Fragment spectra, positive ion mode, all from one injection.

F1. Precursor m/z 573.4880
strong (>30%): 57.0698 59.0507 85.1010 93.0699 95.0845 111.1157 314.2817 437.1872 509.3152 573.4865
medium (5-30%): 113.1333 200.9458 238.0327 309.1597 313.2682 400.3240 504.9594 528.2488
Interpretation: Low-mass fragments fit 113.1333 C8H17+, 111.1157 C8H15+, 93.0699 C7H9+, 85.1010 C6H13+, 57.0698 C4H9+.

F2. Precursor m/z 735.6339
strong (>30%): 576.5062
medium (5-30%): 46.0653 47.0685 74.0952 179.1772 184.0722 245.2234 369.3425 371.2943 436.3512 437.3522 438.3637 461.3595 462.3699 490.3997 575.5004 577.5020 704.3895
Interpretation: Low-mass fragments fit 74.0952 C4H12N+, 46.0653 C2H8N+.

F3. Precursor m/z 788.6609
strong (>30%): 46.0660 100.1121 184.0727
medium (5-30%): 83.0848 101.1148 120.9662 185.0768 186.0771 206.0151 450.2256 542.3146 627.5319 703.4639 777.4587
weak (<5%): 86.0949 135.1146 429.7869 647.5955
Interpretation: Low-mass fragments fit 100.1121 C6H14N+, 83.0848 C6H11+, 46.0660 C2H8N+.

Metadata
Organism: Homo sapiens
Mass spectrometer: 6545 Q-TOF LC/MS
Data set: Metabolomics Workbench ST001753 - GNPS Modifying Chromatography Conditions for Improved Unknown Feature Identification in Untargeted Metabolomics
